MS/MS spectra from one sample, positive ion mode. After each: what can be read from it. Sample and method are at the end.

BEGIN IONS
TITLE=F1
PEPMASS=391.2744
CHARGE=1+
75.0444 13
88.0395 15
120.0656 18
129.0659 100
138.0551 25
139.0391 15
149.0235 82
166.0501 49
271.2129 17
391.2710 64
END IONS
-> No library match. Formula candidates: C18H39N4O3S+ (score 0.21, explains 83%). Small ions: 129.0659 C5H9N2O2+, 120.0656 C4H10NO3+, 88.0395 C3H6NO2+, 75.0444 C3H7O2+. RT 0.5 min.

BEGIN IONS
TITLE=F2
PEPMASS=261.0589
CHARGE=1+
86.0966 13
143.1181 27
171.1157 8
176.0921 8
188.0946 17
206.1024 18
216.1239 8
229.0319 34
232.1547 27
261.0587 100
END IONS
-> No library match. Formula: undetermined. Mass differences fit CH4O to 229.0319. RT 0.6 min.

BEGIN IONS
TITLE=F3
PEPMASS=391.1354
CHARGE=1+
110.0601 7 C6H8NO+
127.0391 7 C6H7O3+
129.0659 14 C5H9N2O2+
138.0551 39 C7H8NO2+
139.0391 14 C7H7O3+
149.0235 24 C8H5O3+
166.0501 100 C8H8NO3+
167.0536 10
194.0449 10 C9H8NO4+
212.0555 6 C9H10NO5+
END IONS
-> [M+NH4]+ of C15H19NO10; a weak lead is DIMBOA + O-Hex, COc1ccc2c(c1)OC(OC1OC(CO)C(O)C(O)C1O)C(=O)N2O or something close to it. RT 0.6 min.
Structure candidates for C15H19NO10 [M+NH4]+, most likely first: DIMBOA + O-Hex, COc1ccc2c(c1)OC(OC1OC(CO)C(O)C(O)C1O)C(=O)N2O: 0.69; COc1ccc2c(c1)OC(O)C(=O)N2OC1OC(CO)C(O)C(O)C1O: 0.04; none of these: 0.27

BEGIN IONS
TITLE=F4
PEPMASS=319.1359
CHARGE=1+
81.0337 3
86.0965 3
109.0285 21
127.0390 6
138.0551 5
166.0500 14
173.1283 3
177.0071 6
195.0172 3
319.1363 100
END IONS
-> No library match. Formula: undetermined. Small ions: 86.0965 C5H12N+, 81.0337 C5H5O+. Possible markers: 86.0965 (leucine or isoleucine immonium). RT 0.6 min.

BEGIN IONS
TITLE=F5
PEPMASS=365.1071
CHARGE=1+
112.0760 5
118.0863 30
130.0866 6
138.0552 9
158.0815 7
185.0423 33 C6H10NaO5+
186.0914 19
203.0527 65 C6H12NaO6+
281.1497 16
365.1059 100 precursor
END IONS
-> Ion formula probably C12H22NaO11+. RT 0.5 min.

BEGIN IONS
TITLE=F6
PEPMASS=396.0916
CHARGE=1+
160.0374 5 C7H7NNaO2+
161.0214 4 C7H6NaO3+
166.0499 7 C8H8NO3+
185.0421 28 C6H10NaO5+
219.0177 10
231.0476 100 C7H12NaO7+
232.0508 10
237.0281 13 C10H7NO6+•
265.0815 8
396.0911 86 precursor
END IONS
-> Likely DIMBOA + O-Hex, COc1ccc2c(c1)OC(OC1OC(CO)C(O)C(O)C1O)C(=O)N2O or a close isomer (C15H19NO10, [M+Na]+). Likely class: Organooxygen compounds. RT 0.6 min.
Structure candidates for C15H19NO10 [M+Na]+, most likely first: DIMBOA + O-Hex, COc1ccc2c(c1)OC(OC1OC(CO)C(O)C(O)C1O)C(=O)N2O: 0.86; none of these: 0.14

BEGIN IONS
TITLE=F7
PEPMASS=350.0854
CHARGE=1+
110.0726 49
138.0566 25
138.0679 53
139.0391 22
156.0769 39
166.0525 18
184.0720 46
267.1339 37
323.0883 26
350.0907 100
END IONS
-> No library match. Formula: undetermined. RT 0.6 min.

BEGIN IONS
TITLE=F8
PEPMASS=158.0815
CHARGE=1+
106.9920 9
112.0757 100 C6H10NO+ loss of CH2O2
113.9637 25
116.0706 39 C5H10NO2+ loss of C2H2O
125.0026 20
128.9508 18
131.9743 12
135.9455 10
146.9613 14
158.0813 13 precursor
END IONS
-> [M+H]+ of C7H11NO3; a weak lead is N-acetylproline, CC(=O)N1CCCC1C(=O)O or something close to it. RT 0.6 min.
Structure candidates for C7H11NO3 [M+H]+, most likely first: N-acetylproline, CC(=O)N1CCCC1C(=O)O: 0.24; none of these: 0.76

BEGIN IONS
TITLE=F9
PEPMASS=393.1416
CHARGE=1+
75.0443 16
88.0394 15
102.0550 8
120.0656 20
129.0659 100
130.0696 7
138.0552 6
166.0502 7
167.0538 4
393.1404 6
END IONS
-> [M+NH4]+ of C15H19NO10; a weak lead is DIMBOA + O-Hex, COc1ccc2c(c1)OC(OC1OC(CO)C(O)C(O)C1O)C(=O)N2O or something close to it. What was isolated is the M+2 isotope of that ion. RT 0.6 min.

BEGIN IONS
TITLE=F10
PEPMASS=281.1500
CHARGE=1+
88.1122 10 C5H14N+
120.0808 23 C8H10N+
136.0621 7
153.0548 11 C8H9O3+
174.9692 8
191.0341 10
193.0496 11 C10H9O4+ loss of C4H12N2
221.0447 12
235.1443 20 C13H19N2O2+ loss of CH2O2
281.1493 100 precursor
END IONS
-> Ion C14H21N2O4+, likely [M+H]+ of C14H20N2O4; structure open. This scan alone may not settle the call. RT 0.5 min.

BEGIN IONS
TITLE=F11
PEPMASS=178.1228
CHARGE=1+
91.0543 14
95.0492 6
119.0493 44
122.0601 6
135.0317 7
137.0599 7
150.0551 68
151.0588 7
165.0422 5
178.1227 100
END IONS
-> Ion formula probably C11H16NO+. RT 0.6 min.

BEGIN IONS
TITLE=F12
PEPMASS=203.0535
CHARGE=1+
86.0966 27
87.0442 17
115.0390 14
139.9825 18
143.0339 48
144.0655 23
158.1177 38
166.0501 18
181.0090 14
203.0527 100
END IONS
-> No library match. Formula: undetermined. Small ions: 115.0390 C5H7O3+, 87.0442 C4H7O2+. RT 0.5 min.

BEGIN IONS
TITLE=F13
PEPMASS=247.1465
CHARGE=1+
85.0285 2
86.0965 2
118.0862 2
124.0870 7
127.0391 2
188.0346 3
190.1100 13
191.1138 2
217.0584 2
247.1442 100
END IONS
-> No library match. Formula: undetermined. Small ions: 118.0862 C5H12NO2+, 86.0965 C5H12N+, 85.0285 C4H5O2+. Possible markers: 86.0965 (leucine or isoleucine immonium). RT 0.6 min.

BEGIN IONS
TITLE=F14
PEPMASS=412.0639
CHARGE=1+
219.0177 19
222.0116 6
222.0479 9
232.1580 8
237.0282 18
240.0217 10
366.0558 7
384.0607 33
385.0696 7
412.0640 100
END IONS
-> Ion formula probably C15H19KNO10+. Another ion of the same compound would help confirm this. RT 0.6 min.

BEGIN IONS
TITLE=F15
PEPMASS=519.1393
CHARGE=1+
130.0500 28 C5H8NO3+
171.0113 100 C7H7O3S+
177.0329 70
179.0485 20
196.0429 62 C9H10NO2S+
198.0218 20 C8H8NO3S+
213.1236 47 C10H17N2O3+
299.0682 26 C12H15N2O5S+
317.0798 30 C12H17N2O6S+
371.0912 20 C15H19N2O7S+
END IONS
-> Ion C19H27N4O11S+, likely [M+H]+ of C19H26N4O11S; structure open. RT 0.6 min.

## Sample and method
Species: Zea mays
Acquired on: Q-Exactive
Preparation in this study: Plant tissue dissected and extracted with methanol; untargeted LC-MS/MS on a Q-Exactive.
Extract: methanol
Material: corn plant tissue
Treatment: untreated control
Data set: Corn-Bacillus Interaction V
Accession: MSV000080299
